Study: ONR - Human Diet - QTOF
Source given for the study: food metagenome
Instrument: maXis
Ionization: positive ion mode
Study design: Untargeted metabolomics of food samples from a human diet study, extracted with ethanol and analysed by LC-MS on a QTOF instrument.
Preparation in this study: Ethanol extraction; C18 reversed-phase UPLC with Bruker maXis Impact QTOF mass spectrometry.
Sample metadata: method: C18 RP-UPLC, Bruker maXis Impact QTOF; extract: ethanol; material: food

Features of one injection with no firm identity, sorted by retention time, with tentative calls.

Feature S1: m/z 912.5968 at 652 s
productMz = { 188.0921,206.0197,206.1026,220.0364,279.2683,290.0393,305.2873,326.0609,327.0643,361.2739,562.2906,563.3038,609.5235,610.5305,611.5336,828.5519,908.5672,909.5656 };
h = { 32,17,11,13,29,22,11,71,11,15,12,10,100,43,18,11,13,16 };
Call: Not annotated.

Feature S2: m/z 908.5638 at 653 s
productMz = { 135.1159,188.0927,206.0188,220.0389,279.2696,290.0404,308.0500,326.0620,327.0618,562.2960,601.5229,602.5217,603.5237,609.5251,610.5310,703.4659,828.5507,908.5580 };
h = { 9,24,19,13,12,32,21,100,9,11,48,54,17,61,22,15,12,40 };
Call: [M+Na]+ of C47H84NO12P; a weak lead is CCCCCC=CCC=CCC=CCC=CCCCC(=O)OC(COC=CCCCCCCCCCCCCCC)COP(=O)(O)OCCNCC1(O)OCC(O)C(O)C1O or something close to it. (p = 0.60).
Structure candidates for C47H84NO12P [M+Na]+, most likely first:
  CCCCCC=CCC=CCC=CCC=CCCCC(=O)OC(COC=CCCCCCCCCCCCCCC)COP(=O)(O)OCCNCC1(O)OCC(O)C(O)C1O 0.60
  something else 0.40
Fragment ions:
  135.1159 C10H15+
  206.0188 C4H10NNaO5P+
  290.0404 C8H14NNaO7P+
  703.4659 C39H69NaO7P+
  828.5507 C46H80NNaO8P+
  908.5580 C47H84NNaO12P+ (precursor)

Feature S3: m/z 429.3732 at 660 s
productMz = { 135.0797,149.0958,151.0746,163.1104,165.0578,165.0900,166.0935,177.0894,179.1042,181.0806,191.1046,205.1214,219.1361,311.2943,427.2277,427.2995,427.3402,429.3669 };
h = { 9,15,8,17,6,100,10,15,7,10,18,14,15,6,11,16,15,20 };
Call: Ion formula C29H49O2+; adduct and structure open. A better scan would help confirm this. (p = 0.97).
Fragment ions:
  135.0797 C9H11O+
  149.0958 C10H13O+
  151.0746 C9H11O2+
  165.0900 C10H13O2+
  205.1214 C13H17O2+
  311.2943 C20H39O2+

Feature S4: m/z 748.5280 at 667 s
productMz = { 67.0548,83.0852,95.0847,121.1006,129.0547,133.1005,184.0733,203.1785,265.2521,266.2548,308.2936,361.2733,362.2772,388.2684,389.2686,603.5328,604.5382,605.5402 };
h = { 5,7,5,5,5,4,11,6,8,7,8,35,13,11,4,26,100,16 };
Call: C43H75NO7P+; most likely C43H74NO7P as [M+H]+. No structure assigned.

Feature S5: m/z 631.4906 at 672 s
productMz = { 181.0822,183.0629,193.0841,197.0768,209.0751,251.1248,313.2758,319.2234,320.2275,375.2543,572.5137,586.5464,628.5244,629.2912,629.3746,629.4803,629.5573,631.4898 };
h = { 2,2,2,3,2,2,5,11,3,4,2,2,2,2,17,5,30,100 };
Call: Ion formula C37H68NaO6+; adduct and structure open. A better scan would help confirm this.

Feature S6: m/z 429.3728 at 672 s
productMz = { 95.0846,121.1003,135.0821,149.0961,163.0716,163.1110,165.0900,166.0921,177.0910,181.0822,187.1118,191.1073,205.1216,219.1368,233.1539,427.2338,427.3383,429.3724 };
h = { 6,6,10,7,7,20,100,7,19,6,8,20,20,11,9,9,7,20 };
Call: C29H49O2+; most likely C29H48O2 as [M+H]+. No structure assigned. (p = 0.71).
Structure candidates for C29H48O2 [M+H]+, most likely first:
  C=C(C)CCCC(C)CCCC(C)CCCC1(C)CCc2c(C)c(O)c(C)c(C)c2O1 0.30
  C=C(C)C(CCC(C)CCCC(C)C)CCC1(C)CCc2c(C)c(O)c(C)c(C)c2O1 0.03
  something else 0.67
Fragment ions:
  95.0846 C7H11+
  121.1003 C9H13+
  149.0961 C10H13O+
  163.1110 C11H15O+
  165.0900 C10H13O2+
  177.0910 C11H13O2+
  187.1118 C13H15O+
  191.1073 C12H15O2+
  205.1216 C13H17O2+
  219.1368 C14H19O2+
  233.1539 C15H21O2+
  429.3724 C29H49O2+ (precursor)

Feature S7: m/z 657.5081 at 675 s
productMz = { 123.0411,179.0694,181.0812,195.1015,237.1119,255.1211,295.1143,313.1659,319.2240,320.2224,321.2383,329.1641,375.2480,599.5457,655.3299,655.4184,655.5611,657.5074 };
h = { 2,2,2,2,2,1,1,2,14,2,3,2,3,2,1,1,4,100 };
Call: Best ion formula, uncertain: C39H70NaO6+.
Fragment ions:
  123.0411 C5H8NaO2+
  179.0694 C10H11O3+
  195.1015 C11H15O3+
  237.1119 C13H17O4+
  295.1143 C13H20NaO6+
  319.2240 C18H32NaO3+
  657.5074 C39H70NaO6+ (precursor)

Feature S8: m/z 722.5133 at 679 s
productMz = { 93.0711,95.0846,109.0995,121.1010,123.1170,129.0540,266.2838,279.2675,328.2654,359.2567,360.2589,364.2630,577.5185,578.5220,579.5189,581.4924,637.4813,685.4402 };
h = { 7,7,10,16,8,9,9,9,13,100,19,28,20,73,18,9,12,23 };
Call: C41H73NO7P+; most likely C41H72NO7P as [M+H]+. No structure assigned. (p = 0.87).
Fragment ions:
  95.0846 C7H11+
  121.1010 C9H13+
  123.1170 C9H15+
  129.0540 C6H9O3+
  266.2838 C18H36N+
  279.2675 C19H35O+
  359.2567 C23H35O3+
  364.2630 C25H34NO+
  577.5185 C37H69O4+
  581.4924 C39H65O3+

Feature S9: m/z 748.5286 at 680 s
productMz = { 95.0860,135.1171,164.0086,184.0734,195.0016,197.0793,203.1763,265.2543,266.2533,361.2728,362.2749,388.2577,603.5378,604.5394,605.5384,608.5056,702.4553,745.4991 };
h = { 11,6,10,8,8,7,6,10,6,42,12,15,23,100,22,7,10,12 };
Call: C43H75NO7P+; most likely C43H74NO7P as [M+H]+. No structure assigned. Likely class: Glycerophospholipids. (p = 0.82).
Fragment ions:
  95.0860 C7H11+
  135.1171 C10H15+
  184.0734 C5H15NO4P+
  361.2728 C23H37O3+
  603.5378 C42H69NO+•
  604.5394 C39H72O4+•
  605.5384 C38H71NO4+•

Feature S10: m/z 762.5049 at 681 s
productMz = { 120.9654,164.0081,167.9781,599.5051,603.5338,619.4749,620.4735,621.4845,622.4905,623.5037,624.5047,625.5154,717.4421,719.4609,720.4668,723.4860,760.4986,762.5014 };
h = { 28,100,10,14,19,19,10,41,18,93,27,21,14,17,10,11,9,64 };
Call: C41H74NNaO8P+; most likely C41H74NO8P as [M+Na]+. No structure assigned. Likely class: Glycerophospholipids. (p = 0.87).
Fragment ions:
  164.0081 C2H8NNaO4P+
  603.5338 C39H71O4+
  623.5037 C37H70NO4P+•
  625.5154 C39H70NaO4+
  719.4609 C39H69NaO8P+
  720.4668 C39H70NaO8P+•

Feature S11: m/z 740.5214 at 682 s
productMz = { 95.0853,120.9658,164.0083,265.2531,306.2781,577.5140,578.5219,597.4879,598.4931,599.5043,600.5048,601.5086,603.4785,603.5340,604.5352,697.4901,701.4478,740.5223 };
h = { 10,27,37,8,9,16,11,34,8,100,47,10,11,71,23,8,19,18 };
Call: Probably PE 34:1, C39H76NO8P, as [M+Na]+. This ion alone may not settle the call. (p = 0.78).
Fragment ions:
  95.0853 C7H11+
  164.0083 C2H8NNaO4P+
  265.2531 C18H33O+
  306.2781 C20H36NO+
  577.5140 C35H70NaO4+
  603.4785 C37H66NO3P+•
  740.5223 C39H76NNaO8P+ (precursor)

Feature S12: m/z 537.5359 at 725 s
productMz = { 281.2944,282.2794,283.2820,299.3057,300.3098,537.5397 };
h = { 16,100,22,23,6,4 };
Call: [M+H]+ of C34H68N2O2; a weak lead is N-[2-(hexadecanoylamino)ethyl]hexadecanamide, CCCCCCCCCCCCCCCC(=O)NCCNC(=O)CCCCCCCCCCCCCCC or something close to it. (p = 0.68).
Structure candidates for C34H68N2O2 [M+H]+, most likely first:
  N-[2-(hexadecanoylamino)ethyl]hexadecanamide, CCCCCCCCCCCCCCCC(=O)NCCNC(=O)CCCCCCCCCCCCCCC 0.68
  something else 0.32
Fragment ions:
  281.2944 C18H37N2+
  282.2794 C18H36NO+
  299.3057 C18H39N2O+
  537.5397 C34H69N2O2+ (precursor)

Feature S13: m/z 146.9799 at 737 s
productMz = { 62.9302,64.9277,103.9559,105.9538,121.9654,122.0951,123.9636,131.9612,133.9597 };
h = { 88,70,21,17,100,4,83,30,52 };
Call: Reads as inorganic or metal-containing ion. (p = 0.80)

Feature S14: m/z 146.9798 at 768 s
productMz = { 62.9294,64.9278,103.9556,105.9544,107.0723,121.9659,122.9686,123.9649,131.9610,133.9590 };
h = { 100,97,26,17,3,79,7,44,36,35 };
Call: Reads as inorganic or metal-containing ion. (p = 0.80)

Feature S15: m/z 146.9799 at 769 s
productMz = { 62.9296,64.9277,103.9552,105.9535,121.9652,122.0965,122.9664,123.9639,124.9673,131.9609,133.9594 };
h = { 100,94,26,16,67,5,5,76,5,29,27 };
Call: Reads as inorganic or metal-containing ion. (p = 0.80)
